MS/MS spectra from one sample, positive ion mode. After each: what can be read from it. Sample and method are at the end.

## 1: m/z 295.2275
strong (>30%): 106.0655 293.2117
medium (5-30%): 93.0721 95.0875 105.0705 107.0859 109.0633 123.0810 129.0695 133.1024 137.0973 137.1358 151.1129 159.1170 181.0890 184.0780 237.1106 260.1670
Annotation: Ion formula C18H31O3+; adduct and structure open. This scan alone may not settle the call. Some main peaks are unassigned, so the spectrum may be mixed. RT 361 s.

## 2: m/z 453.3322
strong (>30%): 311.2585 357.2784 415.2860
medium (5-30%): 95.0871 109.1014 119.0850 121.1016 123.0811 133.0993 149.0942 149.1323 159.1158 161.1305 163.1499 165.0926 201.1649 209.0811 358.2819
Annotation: By mass alone: 149.1323 C11H17+, 123.0811 C8H11O+, 121.1016 C9H13+, 119.0850 C9H11+, 109.1014 C8H13+. No formula scored well. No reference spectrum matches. RT 367 s.

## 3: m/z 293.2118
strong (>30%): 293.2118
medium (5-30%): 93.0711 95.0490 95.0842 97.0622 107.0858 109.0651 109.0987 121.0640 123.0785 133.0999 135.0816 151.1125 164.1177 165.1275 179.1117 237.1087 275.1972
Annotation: Ion formula C18H29O3+; adduct and structure open. RT 372 s.

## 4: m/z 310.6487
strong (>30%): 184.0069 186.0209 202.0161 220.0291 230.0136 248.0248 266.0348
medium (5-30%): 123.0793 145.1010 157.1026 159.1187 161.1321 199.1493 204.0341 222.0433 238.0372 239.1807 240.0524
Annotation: No formula scored well. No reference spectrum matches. RT 374 s.

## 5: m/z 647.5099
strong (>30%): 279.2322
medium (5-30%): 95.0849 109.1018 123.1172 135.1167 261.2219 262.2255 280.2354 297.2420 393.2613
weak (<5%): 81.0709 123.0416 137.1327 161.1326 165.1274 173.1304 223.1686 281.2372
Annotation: Best ion formula, uncertain: C36H71O9+. (p = 0.57). RT 375 s.
Peaks:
- 95.0849 = C7H11+
- 109.1018 = C8H13+
- 123.1172 = C9H15+
- 135.1167 = C10H15+
- 137.1327 = C10H17+
- 161.1326 = C12H17+
- 261.2219 = C18H29O+
- 279.2322 = C18H31O2+
- 297.2420 = C18H33O3+

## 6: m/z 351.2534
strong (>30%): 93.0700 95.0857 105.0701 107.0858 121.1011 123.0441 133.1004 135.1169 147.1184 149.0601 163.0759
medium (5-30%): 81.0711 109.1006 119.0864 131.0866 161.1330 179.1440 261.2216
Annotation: C21H35O4+; most likely C21H34O4 as [M+H]+. No structure assigned. (p = 0.82). RT 378 s.
Peaks:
- 81.0711 = C6H9+
- 93.0700 = C7H9+
- 95.0857 = C7H11+
- 105.0701 = C8H9+
- 107.0858 = C8H11+
- 109.1006 = C8H13+
- 119.0864 = C9H11+
- 121.1011 = C9H13+
- 123.0441 = C7H7O2+
- 131.0866 = C10H11+
- 135.1169 = C10H15+
- 149.0601 = C9H9O2+
- 161.1330 = C12H17+
- 163.0759 = C10H11O2+
- 179.1440 = C12H19O+
- 261.2216 = C18H29O+

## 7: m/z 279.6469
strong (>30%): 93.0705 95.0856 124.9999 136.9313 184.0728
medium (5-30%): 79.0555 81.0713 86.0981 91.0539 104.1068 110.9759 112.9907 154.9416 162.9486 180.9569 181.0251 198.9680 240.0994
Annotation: No formula scored well. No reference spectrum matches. RT 380 s.

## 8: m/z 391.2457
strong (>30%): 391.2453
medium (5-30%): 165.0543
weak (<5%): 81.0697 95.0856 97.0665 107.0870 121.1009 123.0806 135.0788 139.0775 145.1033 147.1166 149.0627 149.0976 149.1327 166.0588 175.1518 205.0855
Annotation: Best ion formula, uncertain: C21H36NaO5+. (p = 0.54). RT 382 s.
Peaks:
- 81.0697 = C6H9+
- 95.0856 = C7H11+
- 121.1009 = C9H13+
- 123.0806 = C8H11O+
- 135.0788 = C7H12NaO+
- 147.1166 = C11H15+
- 149.1327 = C11H17+
- 165.0543 = C9H9O3+
- 205.0855 = C12H13O3+
- 391.2453 = C21H36NaO5+ (precursor)

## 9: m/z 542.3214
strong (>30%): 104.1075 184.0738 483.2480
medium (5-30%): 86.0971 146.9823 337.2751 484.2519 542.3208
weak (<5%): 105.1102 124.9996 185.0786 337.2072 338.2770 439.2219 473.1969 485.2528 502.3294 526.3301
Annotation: Probably LPC 18:2, C26H50NO7P, as [M+Na]+. (p = 0.81). RT 385 s.
Peaks:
- 86.0971 = C5H12N+
- 104.1075 = C5H14NO+
- 146.9823 = C2H5NaO4P+
- 337.2751 = C21H37O3+
- 483.2480 = C23H41NaO7P+
- 542.3208 = C26H50NNaO7P+ (precursor)

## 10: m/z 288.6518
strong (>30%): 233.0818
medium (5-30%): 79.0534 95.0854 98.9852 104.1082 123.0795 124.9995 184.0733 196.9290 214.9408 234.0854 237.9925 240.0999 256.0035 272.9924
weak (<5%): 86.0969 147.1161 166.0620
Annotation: No formula scored well. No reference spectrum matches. RT 385 s.

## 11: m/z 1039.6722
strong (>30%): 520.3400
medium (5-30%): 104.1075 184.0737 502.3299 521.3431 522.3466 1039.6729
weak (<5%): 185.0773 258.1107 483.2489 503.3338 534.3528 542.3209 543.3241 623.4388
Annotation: Best ion formula, uncertain: C52H101N2O14P2+. Some main peaks are unassigned, so the spectrum may be mixed. RT 387 s.

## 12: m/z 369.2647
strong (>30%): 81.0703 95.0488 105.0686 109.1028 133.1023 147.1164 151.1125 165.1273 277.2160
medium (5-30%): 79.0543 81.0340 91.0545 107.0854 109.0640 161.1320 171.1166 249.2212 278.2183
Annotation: Probably MG 18:3;O, C21H36O5, as [M+H]+. (p = 0.73). RT 387 s.
Peaks:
- 79.0543 = C6H7+
- 81.0340 = C5H5O+
- 81.0703 = C6H9+
- 91.0545 = C7H7+
- 95.0488 = C6H7O+
- 107.0854 = C8H11+
- 133.1023 = C10H13+
- 147.1164 = C11H15+
- 151.1125 = C10H15O+
- 161.1320 = C12H17+
- 165.1273 = C11H17O+
- 171.1166 = C13H15+
- 249.2212 = C17H29O+
- 277.2160 = C18H29O2+

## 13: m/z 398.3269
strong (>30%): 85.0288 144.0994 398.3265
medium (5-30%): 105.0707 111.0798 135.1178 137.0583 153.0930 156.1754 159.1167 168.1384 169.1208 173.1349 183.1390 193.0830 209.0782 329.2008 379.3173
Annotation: Best ion formula, uncertain: C23H44NO4+. (p = 0.81). RT 388 s.
Peaks:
- 85.0288 = C4H5O2+
- 105.0707 = C8H9+
- 111.0798 = C7H11O+
- 135.1178 = C10H15+
- 156.1754 = C10H22N+
- 159.1167 = C12H15+
- 168.1384 = C10H18NO+
- 183.1390 = C11H19O2+
- 398.3265 = C23H44NO4+ (precursor)

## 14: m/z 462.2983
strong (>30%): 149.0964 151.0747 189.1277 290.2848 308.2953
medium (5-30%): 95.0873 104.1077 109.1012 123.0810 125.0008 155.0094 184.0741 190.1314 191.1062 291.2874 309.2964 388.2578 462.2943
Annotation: Probably LPE O-18:3, C23H44NO6P, as [M+H]+. This scan alone may not settle the call. (p = 0.77). RT 391 s.
Peaks:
- 104.1077 = C5H14NO+
- 109.1012 = C8H13+
- 123.0810 = C8H11O+
- 125.0008 = C2H6O4P+
- 149.0964 = C10H13O+
- 184.0741 = C5H15NO4P+
- 189.1277 = C13H17O+
- 191.1062 = C12H15O2+
- 290.2848 = C20H36N+
- 308.2953 = C20H38NO+
- 462.2943 = C23H45NO6P+ (precursor)

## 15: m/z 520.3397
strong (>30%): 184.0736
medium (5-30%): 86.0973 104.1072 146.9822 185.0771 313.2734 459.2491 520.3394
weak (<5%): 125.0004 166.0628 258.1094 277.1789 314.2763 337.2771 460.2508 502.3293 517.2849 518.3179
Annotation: A weak lead: LPC 18:2, C26H50NO7P, [M+H]+. (p = 0.54). RT 393 s.
Peaks:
- 86.0973 = C5H12N+
- 104.1072 = C5H14NO+
- 125.0004 = C2H6O4P+
- 184.0736 = C5H15NO4P+
- 313.2734 = C19H37O3+
- 520.3394 = C26H51NO7P+ (precursor)

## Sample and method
Sample origin: Mus musculus
Mass spectrometer: maXis
Preparation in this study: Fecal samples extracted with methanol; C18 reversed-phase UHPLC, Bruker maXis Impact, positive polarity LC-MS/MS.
Extract: methanol
Method: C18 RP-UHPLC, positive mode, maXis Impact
Material: feces
Dataset: SEED Mouse Fecal
